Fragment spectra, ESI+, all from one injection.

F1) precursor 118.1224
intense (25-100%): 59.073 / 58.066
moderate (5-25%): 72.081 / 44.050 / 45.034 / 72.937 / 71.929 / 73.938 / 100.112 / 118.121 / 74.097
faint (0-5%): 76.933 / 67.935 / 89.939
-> [M+H]+ of C6H15NO; a weak lead is N,N-Diethylethanolamine, CCN(CC)CCO or something close to it. Likely class: Organonitrogen compounds. It comes off at 7.5 min.
Ranked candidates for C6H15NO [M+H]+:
  N,N-Diethylethanolamine, CCN(CC)CCO: 39%
  other: 61%
Peak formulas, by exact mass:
  100.112: C6H14N+ (loss of H2O)
  74.097: C4H12N+ (loss of C2H4O)
  72.081: C4H10N+ (loss of C2H6O)
  58.066: C3H8N+ (loss of C3H8O)
  45.034: C2H5O+ (loss of C4H11N)
  44.050: C2H6N+ (loss of C4H10O)

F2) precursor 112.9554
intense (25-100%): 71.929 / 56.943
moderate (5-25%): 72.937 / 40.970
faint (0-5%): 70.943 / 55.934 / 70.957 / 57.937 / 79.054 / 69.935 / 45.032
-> Likely inorganic or metal-containing ion. It comes off at 7.7 min.

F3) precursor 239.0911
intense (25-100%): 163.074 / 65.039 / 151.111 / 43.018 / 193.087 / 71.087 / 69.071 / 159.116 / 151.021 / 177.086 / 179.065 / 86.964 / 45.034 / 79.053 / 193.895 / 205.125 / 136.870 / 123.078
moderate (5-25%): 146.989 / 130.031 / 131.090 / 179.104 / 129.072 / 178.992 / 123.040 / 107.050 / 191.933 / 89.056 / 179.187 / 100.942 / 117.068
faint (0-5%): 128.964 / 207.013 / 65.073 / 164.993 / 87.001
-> Composition C12H15O5+; not identified further. It comes off at 7.7 min.

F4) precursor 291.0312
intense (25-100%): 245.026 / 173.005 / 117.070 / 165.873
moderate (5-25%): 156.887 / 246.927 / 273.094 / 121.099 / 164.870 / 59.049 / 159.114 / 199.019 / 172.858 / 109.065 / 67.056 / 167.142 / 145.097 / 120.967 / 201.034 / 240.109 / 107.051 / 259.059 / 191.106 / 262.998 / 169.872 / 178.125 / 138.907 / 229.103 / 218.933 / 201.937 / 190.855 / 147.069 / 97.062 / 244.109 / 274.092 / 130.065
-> Losses from the precursor: CH2O2 to 245.026. Low-mass fragments fit 117.070 C9H9+, 59.049 C3H7O+. No formula scored well. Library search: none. It comes off at 7.7 min.

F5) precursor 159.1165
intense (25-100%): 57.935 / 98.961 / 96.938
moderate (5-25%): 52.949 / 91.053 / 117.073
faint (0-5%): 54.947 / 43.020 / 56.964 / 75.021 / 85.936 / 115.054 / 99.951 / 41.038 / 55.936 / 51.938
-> Composition C12H15+; not identified further. A better scan would help confirm this. Some main peaks are unassigned, so the spectrum may be mixed. It comes off at 7.8 min.

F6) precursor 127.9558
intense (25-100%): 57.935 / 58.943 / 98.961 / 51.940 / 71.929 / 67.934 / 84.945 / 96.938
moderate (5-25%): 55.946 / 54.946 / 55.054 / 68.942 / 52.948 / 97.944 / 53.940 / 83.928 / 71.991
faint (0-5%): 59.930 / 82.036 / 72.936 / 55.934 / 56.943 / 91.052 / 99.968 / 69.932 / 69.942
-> Likely inorganic or metal-containing ion. It comes off at 7.8 min.

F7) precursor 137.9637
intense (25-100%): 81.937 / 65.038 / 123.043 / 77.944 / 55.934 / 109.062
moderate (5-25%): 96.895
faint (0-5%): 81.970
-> Likely inorganic or metal-containing ion. It comes off at 8.0 min.

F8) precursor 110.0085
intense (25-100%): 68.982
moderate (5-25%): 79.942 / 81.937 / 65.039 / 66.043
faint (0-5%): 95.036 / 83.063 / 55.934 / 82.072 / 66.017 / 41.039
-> Likely inorganic or metal-containing ion. It comes off at 8.1 min.

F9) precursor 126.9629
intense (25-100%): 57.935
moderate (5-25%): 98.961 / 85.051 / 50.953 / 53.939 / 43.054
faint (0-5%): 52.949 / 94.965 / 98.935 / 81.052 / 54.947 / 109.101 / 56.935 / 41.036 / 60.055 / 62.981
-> Likely inorganic or metal-containing ion. It comes off at 8.4 min.

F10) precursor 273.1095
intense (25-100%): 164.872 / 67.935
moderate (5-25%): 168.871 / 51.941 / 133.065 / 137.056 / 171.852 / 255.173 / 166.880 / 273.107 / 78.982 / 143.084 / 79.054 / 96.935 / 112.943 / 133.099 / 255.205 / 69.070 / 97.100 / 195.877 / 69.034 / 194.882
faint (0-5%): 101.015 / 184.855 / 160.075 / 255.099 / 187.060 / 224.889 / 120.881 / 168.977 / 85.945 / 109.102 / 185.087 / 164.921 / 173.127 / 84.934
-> Composition C14H18NaO4+; not identified further. Another ion of the same compound would help confirm this. Some main peaks are unassigned, so the spectrum may be mixed. It comes off at 8.5 min.

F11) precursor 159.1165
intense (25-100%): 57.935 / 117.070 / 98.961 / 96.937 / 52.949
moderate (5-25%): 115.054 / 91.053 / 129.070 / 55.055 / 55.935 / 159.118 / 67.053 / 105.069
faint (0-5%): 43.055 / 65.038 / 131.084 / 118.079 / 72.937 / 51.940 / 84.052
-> Composition C12H15+; not identified further. Possibly formed in the source. Some main peaks are unassigned, so the spectrum may be mixed. It comes off at 8.6 min.

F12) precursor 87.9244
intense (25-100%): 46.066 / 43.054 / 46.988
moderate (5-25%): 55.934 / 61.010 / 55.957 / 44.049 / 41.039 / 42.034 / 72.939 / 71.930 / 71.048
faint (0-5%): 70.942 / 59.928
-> No formula scored well. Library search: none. It comes off at 8.7 min.

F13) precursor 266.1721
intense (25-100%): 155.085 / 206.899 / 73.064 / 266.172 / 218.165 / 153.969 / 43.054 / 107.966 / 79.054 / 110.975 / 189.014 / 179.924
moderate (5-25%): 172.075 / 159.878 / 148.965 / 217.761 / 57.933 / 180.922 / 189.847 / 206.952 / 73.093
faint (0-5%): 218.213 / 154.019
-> Low-mass fragments fit 43.054 C3H7+. No formula scored well. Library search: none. It comes off at 8.7 min.

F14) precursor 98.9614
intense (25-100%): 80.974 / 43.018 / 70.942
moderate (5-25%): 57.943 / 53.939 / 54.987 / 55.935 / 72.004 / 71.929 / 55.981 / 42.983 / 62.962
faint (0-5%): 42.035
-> Likely inorganic or metal-containing ion. It comes off at 8.9 min.

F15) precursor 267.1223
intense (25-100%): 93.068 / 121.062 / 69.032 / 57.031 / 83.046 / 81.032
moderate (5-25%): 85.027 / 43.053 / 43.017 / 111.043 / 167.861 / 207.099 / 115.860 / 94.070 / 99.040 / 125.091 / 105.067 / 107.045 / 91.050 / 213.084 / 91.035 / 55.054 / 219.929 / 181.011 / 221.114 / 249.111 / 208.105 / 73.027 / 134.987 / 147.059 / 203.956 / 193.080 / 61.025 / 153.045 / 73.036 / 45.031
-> Composition C14H19O5+; not identified further. A better scan would help confirm this. Some main peaks are unassigned, so the spectrum may be mixed. It comes off at 8.9 min.

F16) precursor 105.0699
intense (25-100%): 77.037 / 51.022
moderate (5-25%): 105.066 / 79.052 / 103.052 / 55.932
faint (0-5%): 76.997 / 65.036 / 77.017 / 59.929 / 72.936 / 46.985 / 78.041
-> Composition C8H9+; not identified further. A better scan would help confirm this. Some main peaks are unassigned, so the spectrum may be mixed. It comes off at 8.9 min.

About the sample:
Sample origin: Homo sapiens
Mass spectrometer: 6545 Q-TOF LC/MS
Sample: dose: 5 uL injection; method: reversed-phase LC
Dataset: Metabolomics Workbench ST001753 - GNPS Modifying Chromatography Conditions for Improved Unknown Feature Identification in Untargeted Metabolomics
